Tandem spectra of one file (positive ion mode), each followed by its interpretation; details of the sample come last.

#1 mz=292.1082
VS over 70%: [175.051 [C9H7N2O2+]; 292.109 [C17H14N3O2+ (precursor)]]
S 30 to 70%: [149.071 [C8H9N2O+]]
M 10 to 30%: [84.960; 144.044 [C9H6NO+]; 176.054; 182.083 [C12H10N2+•]; 190.032; 228.066; 289.010]
W up to 10%: [97.993; 117.997; 120.045; 130.033; 136.009; 142.034; 145.048; 146.061; 150.075; 175.087; 178.033; 195.093; 196.098; 198.079; 208.102; 209.108 [C14H13N2+ (C3HNO2 lost)]; 228.102; 229.980; 232.962; 247.989; 248.975; 250.968; 256.097; 274.106; 279.997; 290.013]
Ion C17H14N3O2+, likely [M+H]+ of C17H13N3O2; structure open. This scan alone may not settle the call. Observed at 17.5 min.

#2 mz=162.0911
VS over 70%: [144.081 [C10H10N+ (H2O lost)]]
M 10 to 30%: [84.960; 91.055 [C7H7+ (C3H5NO lost)]; 106.066 [C7H8N+ (C3H4O lost)]; 117.069 [C9H9+ (CH3NO lost)]; 118.066 [C8H8N+ (C2H4O lost)]; 145.083]
W up to 10%: [67.043; 70.065 [C4H8N+ (C6H4O lost)]; 70.979; 76.927; 77.039; 78.992; 79.054 [C6H7+ (C4H5NO lost)]; 97.011; 97.991; 104.025; 105.046; 107.051; 113.963; 114.917; 115.055 [C9H7+ (CH5NO lost)]; 117.059; 119.073; 126.007; 131.017; 132.082; 133.038; 133.086; 134.097 [C9H12N+ (CO lost)]; 135.065; 143.063; 143.073; 144.044; 146.060 [C9H8NO+ (CH4 lost)]; 146.085]
Ion C10H12NO+, likely [M+H]+ of C10H11NO; structure open. Observed at 17.7 min.
Candidates for C10H11NO [M+H]+, with the chance of each: Dereplicator Identification - Pediculine, CC1C=C(CO)c2ccncc21, p=11% | CC1C=Cc2c(CO)cncc21 (in silico), p=8% | other, p=81%

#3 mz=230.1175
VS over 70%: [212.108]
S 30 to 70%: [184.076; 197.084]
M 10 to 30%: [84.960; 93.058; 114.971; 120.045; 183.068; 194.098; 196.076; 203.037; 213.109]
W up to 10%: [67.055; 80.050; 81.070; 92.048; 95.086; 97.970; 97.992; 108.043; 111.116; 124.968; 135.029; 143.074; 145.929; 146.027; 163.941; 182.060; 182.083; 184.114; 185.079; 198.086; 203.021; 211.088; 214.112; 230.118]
Tentative formulas, best first: C14H16NO2+ (score 0.93, explains 52%). The first would be C14H15NO2 as [M+H]+. If C14H16NO2+: peaks explained: 212.108 C14H14NO+, 196.076 C13H10NO+, 184.076 C12H10NO+, 182.060 C12H8NO+, 120.045 C7H6NO+, 95.086 C7H11+, 81.070 C6H9+, 80.050 C5H6N+, 67.055 C5H7+. Mass differences fit H2O to 212.108, C2H6O to 184.076. Observed at 17.8 min.

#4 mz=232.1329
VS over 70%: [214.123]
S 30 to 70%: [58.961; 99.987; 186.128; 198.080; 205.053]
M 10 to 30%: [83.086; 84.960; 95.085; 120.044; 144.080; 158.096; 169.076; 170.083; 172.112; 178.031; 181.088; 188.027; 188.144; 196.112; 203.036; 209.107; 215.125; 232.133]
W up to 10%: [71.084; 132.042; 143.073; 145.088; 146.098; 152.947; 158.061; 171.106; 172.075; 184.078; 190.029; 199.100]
Ion C14H18NO2+, likely [M+H]+ of C14H17NO2; structure open. Observed at 17.2 min.

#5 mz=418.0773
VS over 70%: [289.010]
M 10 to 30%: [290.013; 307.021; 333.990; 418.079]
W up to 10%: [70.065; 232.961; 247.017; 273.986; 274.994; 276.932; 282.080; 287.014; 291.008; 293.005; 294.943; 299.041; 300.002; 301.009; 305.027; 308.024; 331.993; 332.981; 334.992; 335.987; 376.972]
Probably not a sample metabolite as such: iron adduct ion, FeC15H24NO9+. Observed at 18.1 min.

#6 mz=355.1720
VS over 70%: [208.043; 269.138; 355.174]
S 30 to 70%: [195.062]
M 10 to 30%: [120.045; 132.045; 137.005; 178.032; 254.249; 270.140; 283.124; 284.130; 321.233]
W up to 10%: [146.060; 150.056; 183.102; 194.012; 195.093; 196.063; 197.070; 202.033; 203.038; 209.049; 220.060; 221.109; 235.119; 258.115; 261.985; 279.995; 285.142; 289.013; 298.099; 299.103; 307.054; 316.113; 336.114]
The ion is C16H28NaO7+. This scan alone may not settle the call. Observed at 17.4 min.

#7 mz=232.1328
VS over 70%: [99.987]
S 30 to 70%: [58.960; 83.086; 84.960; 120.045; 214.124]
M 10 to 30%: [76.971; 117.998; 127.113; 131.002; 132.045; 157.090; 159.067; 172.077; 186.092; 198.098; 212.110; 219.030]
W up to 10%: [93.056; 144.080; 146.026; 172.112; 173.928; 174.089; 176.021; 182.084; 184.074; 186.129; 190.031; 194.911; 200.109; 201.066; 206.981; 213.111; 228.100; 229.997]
Tentative composition C14H18NO2+. Some main peaks are unassigned, so the spectrum may be mixed. Observed at 17.9 min.

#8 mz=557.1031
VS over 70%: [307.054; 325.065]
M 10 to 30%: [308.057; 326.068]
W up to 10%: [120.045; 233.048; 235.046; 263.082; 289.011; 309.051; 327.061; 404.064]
Tentative formulas, best first: C25H21N2O13+ (score 0.19, explains 95%). Observed at 17.5 min.

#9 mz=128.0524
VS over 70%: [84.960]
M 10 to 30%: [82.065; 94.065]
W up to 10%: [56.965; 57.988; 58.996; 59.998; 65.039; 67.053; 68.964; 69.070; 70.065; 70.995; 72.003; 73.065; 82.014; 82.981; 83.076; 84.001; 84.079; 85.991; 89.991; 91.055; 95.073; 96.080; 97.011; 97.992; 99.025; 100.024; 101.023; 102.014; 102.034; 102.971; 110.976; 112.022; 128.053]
Tentative composition C6H10NS+. Some main peaks are unassigned, so the spectrum may be mixed. Observed at 17.4 min.

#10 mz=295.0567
VS over 70%: [130.032 [C5H8NOS+]]
S 30 to 70%: [142.032 [C6H8NOS+]; 190.033 [C10H8NOS+]; 209.108; 295.057 [C13H15N2O2S2+ (precursor)]]
M 10 to 30%: [84.959; 100.022 [C4H6NS+]; 114.038 [C5H8NS+]; 120.045 [C7H6NO+]; 175.087 [C10H11N2O+]; 176.020 [C6H10NOS2+]; 178.033 [C9H8NOS+]; 191.035; 210.111; 249.071; 289.009]
W up to 10%: [88.021 [C3H6NS+]; 102.037 [C4H8NS+]; 117.998; 131.036; 132.044 [C8H6NO+]; 134.009 [C4H8NS2+]; 179.040; 180.049; 195.091; 206.028 [C10H8NO2S+ (C3H7NS lost)]; 207.035; 214.919; 218.025; 219.989 [C10H6NOS2+ (C3H9NO lost)]; 221.075 [C11H13N2OS+ (C2H2OS lost)]; 229.045; 229.982; 234.006; 251.061; 265.173]
Tentative composition C13H15N2O2S2+. Observed at 18.0 min.

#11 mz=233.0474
VS over 70%: [188.027 [C11H7ClN+ (CH3NO lost)]; 198.079 [C12H10N2O+•]; 205.053 [C11H10ClN2+ (CO lost)]]
S 30 to 70%: [99.988; 120.044 [C7H6NO+]; 169.076 [C11H9N2+ (CHClO lost)]; 170.084 [C11H10N2+•]; 178.032; 190.024]
M 10 to 30%: [58.961; 189.030; 197.070; 199.082; 203.038; 206.056; 207.051; 214.123]
W up to 10%: [81.069; 84.959; 131.002; 132.045 [C8H6NO+]; 143.074; 144.084; 171.089; 172.112; 175.086; 179.039; 186.127; 191.033; 194.080; 196.100; 196.112; 204.044; 208.042; 216.021 [C12H7ClNO+ (NH3 lost)]; 218.024]
Ion C12H10ClN2O+, likely [M+H]+ of C12H9ClN2O; structure open. Observed at 17.1 min.

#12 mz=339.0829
VS over 70%: [160.043 [C6H10NO2S+]; 186.058 [C8H12NO2S+]; 190.033 [C10H8NOS+]]
S 30 to 70%: [146.060 [C9H8NO+]; 180.049 [C9H10NOS+]; 206.028 [C10H8NO2S+]]
M 10 to 30%: [114.038 [C5H8NS+]; 120.045 [C7H6NO+]; 132.045 [C8H6NO+]; 142.068 [C7H12NS+]; 161.046; 208.087; 321.232; 331.134; 339.084 [C15H19N2O3S2+ (precursor)]]
W up to 10%: [70.066 [C4H8N+]; 84.960; 162.040; 164.069; 178.034; 182.084; 183.088; 187.062; 191.038; 195.092 [C13H11N2+]; 220.047 [C8H14NO2S2+]; 222.007; 227.083; 247.087; 307.054; 313.122; 313.208; 324.052; 325.069 [C14H17N2O3S2+ (CH2 lost)]; 332.137; 337.228]
Likely Pyochelin Methyl Ester, COC(=O)C1CSC(C2CSC(c3ccccc3O)=N2)N1C or a close isomer (C15H18N2O3S2, [M+H]+). Observed at 17.6 min.
Candidates for C15H18N2O3S2 [M+H]+, with the chance of each: Pyochelin Methyl Ester, COC(=O)C1CSC(C2CSC(c3ccccc3O)=N2)N1C, p=32% | Thiazostatin B, CN1C(C2CSC(c3ccccc3O)=N2)SCC1(C)C(=O)O, p=27% | other, p=41%

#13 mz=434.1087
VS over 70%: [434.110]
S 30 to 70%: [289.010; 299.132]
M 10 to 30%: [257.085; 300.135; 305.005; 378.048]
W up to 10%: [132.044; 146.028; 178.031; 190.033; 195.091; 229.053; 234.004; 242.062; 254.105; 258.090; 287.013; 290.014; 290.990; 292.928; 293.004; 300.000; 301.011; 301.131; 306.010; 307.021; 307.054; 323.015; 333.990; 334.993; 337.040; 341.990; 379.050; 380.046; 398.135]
Tentative composition C21H22ClFN3O2S+. Observed at 17.9 min.

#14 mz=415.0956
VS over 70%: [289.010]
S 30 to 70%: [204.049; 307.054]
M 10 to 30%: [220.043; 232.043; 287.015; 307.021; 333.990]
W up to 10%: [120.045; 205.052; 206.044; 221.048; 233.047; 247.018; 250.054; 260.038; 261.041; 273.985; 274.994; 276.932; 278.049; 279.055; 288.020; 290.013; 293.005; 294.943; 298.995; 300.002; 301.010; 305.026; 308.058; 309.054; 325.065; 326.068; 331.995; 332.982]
Tentative formulas, best first: C14H20N2NaO11+ (score 0.15, explains 85%). Observed at 17.6 min.

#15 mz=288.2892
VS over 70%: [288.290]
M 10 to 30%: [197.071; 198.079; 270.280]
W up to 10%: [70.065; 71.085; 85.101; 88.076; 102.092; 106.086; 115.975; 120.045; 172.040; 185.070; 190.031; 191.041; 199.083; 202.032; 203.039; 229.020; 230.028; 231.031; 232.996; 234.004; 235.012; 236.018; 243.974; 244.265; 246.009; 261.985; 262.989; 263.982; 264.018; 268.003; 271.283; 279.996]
The ion is C17H38NO2+. Observed at 16.9 min.

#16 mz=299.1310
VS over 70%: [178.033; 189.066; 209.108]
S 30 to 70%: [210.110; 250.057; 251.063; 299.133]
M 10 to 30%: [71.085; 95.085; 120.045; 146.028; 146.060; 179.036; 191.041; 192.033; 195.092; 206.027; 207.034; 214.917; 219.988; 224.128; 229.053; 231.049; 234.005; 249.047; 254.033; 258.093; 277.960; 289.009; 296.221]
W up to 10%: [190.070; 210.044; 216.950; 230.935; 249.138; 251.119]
Fragments with one fitting formula: 95.085 C7H11+, 71.085 C5H11+. Observed at 17.9 min.

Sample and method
Source: Pseudomonas protegens
Acquired on: maXis
Preparation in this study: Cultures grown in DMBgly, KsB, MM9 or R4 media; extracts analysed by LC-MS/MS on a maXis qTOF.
Medium: DMBgly
Strain: Pf5
Title: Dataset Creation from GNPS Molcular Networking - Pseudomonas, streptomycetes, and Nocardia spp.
